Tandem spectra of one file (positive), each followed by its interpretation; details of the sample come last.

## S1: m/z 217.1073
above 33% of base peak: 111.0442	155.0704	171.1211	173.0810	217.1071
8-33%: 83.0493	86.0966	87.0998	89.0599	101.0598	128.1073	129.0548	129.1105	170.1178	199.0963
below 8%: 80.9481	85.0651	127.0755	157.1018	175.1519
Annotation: Neutral losses: H2O to 199.0963. By mass alone: 155.0704 C8H11O3+, 129.0548 C6H9O3+, 127.0755 C7H11O2+, 111.0442 C6H7O2+, 101.0598 C5H9O2+, 89.0599 C4H9O2+, 86.0966 C5H12N+, 83.0493 C5H7O+. Retention 7.2 min.

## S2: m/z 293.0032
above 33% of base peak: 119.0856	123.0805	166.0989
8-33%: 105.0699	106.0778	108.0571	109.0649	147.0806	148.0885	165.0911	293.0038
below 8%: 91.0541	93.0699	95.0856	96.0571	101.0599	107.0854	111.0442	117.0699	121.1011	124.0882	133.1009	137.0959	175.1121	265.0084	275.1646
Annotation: By mass alone: 91.0541 C7H7+. Retention 7.1 min.

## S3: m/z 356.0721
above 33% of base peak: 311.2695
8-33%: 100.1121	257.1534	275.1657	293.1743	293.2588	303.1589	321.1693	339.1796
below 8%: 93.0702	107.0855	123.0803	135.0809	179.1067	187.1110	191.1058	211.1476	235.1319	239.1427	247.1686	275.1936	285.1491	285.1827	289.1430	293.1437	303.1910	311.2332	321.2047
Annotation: By mass alone: 107.0855 C8H11+, 100.1121 C6H14N+. Retention 7.2 min.

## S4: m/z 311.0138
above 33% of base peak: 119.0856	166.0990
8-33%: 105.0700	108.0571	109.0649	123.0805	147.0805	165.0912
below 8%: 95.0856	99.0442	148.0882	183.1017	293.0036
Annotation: By mass alone: 109.0649 C7H9O+, 105.0700 C8H9+, 95.0856 C7H11+. Retention 7.0 min.

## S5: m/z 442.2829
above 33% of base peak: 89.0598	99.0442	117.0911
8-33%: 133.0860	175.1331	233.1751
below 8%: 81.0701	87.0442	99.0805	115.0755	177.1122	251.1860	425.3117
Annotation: By mass alone: 133.0860 C6H13O3+, 117.0911 C6H13O2+, 115.0755 C6H11O2+, 99.0805 C6H11O+, 99.0442 C5H7O2+, 89.0598 C4H9O2+, 87.0442 C4H7O2+. Retention 7.2 min.

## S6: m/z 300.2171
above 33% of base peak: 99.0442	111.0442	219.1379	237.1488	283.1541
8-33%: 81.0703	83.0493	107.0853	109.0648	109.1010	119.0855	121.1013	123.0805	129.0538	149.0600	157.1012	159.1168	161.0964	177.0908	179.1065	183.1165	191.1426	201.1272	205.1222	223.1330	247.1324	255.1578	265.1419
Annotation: Likely formula C16H26O4 ([M+NH4]+, ion C16H30NO4+). Retention 7.1 min.
Fragment ions: 237.1488: C14H21O3+ loss of C2H9NO; 223.1330: C13H19O3+ loss of C3H11NO; 219.1379: C14H19O2+ loss of C2H11NO2; 205.1222: C13H17O2+ loss of C3H13NO2; 201.1272: C14H17O+ loss of C2H13NO3; 191.1426: C13H19O+; 183.1165: C14H15+; 161.0964: C11H13O+; 159.1168: C12H15+; 157.1012: C12H13+; 149.0600: C9H9O2+; 129.0538: C6H9O3+; 123.0805: C8H11O+; 121.1013: C9H13+; 119.0855: C9H11+; 111.0442: C6H7O2+; 109.1010: C8H13+; 109.0648: C7H9O+; 107.0853: C8H11+; 99.0442: C5H7O2+; 83.0493: C5H7O+; 81.0703: C6H9+

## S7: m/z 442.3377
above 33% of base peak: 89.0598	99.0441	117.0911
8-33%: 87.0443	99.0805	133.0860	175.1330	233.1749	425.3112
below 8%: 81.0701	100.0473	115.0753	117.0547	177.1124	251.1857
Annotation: Tentatively PPG (7), CC(O)COC(C)COC(C)COC(C)COC(C)COC(C)COC(C)CO or a related isomer (C21H44O8, [M+NH4]+). Retention 7.1 min.
Fragment ions: 425.3112: C21H45O8+ loss of NH3; 251.1857: C12H27O5+; 233.1749: C12H25O4+; 177.1124: C8H17O4+; 175.1330: C9H19O3+; 133.0860: C6H13O3+; 117.0911: C6H13O2+; 115.0753: C6H11O2+; 99.0805: C6H11O+; 99.0441: C5H7O2+; 89.0598: C4H9O2+; 87.0443: C4H7O2+

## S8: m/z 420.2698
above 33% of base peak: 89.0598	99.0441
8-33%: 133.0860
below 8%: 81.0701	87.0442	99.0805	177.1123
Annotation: By mass alone: 133.0860 C6H13O3+, 99.0805 C6H11O+, 99.0441 C5H7O2+, 89.0598 C4H9O2+, 87.0442 C4H7O2+. Tentative formulas, best first: C19H38N3O7+, score 0.16. Retention 7.1 min.

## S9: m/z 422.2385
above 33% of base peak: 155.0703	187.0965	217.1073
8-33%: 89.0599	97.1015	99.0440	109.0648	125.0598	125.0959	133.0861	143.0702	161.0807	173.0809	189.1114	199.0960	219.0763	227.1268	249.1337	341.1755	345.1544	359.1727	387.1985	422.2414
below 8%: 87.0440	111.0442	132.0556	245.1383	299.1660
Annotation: Likely formula C19H32O9 ([M+NH4]+, ion C19H36NO9+). A better scan would help confirm this. Retention 7.1 min.
Fragment ions: 422.2414: C19H36NO9+ (precursor); 345.1544: C16H25O8+ loss of C3H11NO; 249.1337: C11H21O6+; 245.1383: C12H21O5+; 217.1073: C10H17O5+; 199.0960: C10H15O4+; 189.1114: C9H17O4+; 187.0965: C9H15O4+; 173.0809: C8H13O4+; 161.0807: C7H13O4+; 155.0703: C8H11O3+; 143.0702: C7H11O3+; 133.0861: C6H13O3+; 125.0959: C8H13O+; 125.0598: C7H9O2+; 111.0442: C6H7O2+; 109.0648: C7H9O+; 99.0440: C5H7O2+; 97.1015: C7H13+; 89.0599: C4H9O2+; 87.0440: C4H7O2+

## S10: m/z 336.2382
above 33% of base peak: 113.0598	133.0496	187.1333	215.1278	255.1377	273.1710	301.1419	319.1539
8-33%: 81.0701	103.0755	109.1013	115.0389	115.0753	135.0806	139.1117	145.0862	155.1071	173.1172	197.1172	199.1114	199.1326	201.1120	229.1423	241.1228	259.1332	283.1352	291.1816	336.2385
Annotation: Tentative composition C16H34NO6+. A better scan would help confirm this. Much of the strong signal is not assigned to this ion. Retention 7.1 min.

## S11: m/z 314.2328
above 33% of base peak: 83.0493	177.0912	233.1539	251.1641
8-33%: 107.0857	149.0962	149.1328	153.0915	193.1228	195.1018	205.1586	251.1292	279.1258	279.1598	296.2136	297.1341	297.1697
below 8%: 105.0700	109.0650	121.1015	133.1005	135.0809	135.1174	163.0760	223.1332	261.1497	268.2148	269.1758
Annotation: Likely formula C17H28O4 ([M+NH4]+, ion C17H32NO4+). Retention 7.0 min.
Fragment ions: 269.1758: C15H25O4+ loss of C2H7N; 251.1641: C15H23O3+ loss of C2H9NO; 233.1539: C15H21O2+ loss of C2H11NO2; 205.1586: C14H21O+; 163.0760: C10H11O2+; 153.0915: C9H13O2+; 149.1328: C11H17+; 149.0962: C10H13O+; 135.1174: C10H15+; 135.0809: C9H11O+; 133.1005: C10H13+; 121.1015: C9H13+; 109.0650: C7H9O+; 107.0857: C8H11+; 105.0700: C8H9+; 83.0493: C5H7O+

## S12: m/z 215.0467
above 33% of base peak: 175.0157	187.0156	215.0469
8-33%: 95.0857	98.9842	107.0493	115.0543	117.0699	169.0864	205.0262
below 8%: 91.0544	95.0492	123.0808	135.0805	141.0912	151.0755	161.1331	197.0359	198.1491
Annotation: Likely formula C9H11O4P ([M+H]+, ion C9H12O4P+). Retention 7.2 min.
Fragment ions: 215.0469: C9H12O4P+ (precursor); 197.0359: C9H10O3P+ loss of H2O; 187.0156: C7H8O4P+ loss of C2H4; 175.0157: C6H8O4P+ loss of C3H4; 135.0805: C9H11O+ loss of HPO3; 123.0808: C8H11O+ loss of CHO3P; 117.0699: C9H9+ loss of H3PO4; 115.0543: C9H7+ loss of H5O4P; 107.0493: C7H7O+; 98.9842: H4O4P+; 95.0857: C7H11+; 95.0492: C6H7O+; 91.0544: C7H7+

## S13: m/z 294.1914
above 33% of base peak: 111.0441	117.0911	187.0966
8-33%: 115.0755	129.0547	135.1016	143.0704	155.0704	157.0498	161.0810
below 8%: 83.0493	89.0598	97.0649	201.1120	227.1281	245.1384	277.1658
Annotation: Likely formula C13H24O6 ([M+NH4]+, ion C13H28NO6+). Retention 7.2 min.
Fragment ions: 277.1658: C13H25O6+ loss of NH3; 245.1384: C12H21O5+ loss of CH7NO; 227.1281: C12H19O4+ loss of CH9NO2; 161.0810: C7H13O4+; 157.0498: C7H9O4+; 155.0704: C8H11O3+; 143.0704: C7H11O3+; 135.1016: C6H15O3+; 129.0547: C6H9O3+; 117.0911: C6H13O2+; 115.0755: C6H11O2+; 111.0441: C6H7O2+; 97.0649: C6H9O+; 89.0598: C4H9O2+; 83.0493: C5H7O+

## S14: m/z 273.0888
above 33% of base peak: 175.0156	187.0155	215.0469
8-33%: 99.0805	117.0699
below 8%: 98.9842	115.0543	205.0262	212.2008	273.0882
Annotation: Tentative composition C12H18O5P+. Retention 7.2 min.
Fragment ions: 273.0882: C12H18O5P+ (precursor); 215.0469: C9H12O4P+ loss of C3H6O; 205.0262: C7H10O5P+ loss of C5H8; 187.0155: C7H8O4P+ loss of C5H10O; 175.0156: C6H8O4P+ loss of C6H10O; 117.0699: C9H9+; 99.0805: C6H11O+; 98.9842: H4O4P+

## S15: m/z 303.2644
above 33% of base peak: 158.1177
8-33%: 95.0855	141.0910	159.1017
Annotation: Tentative composition C16H35N2O3+. Another ion of the same compound would help confirm this. Retention 7.2 min.
Fragment ions: 159.1017: C8H15O3+; 158.1177: C8H16NO2+; 141.0910: C8H13O2+; 95.0855: C7H11+

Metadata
Source given for the study: environmental samples
Acquired on: Q Exactive
Sample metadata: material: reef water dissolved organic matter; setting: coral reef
Study: Moorea2021 Diel PearlJam Recharge
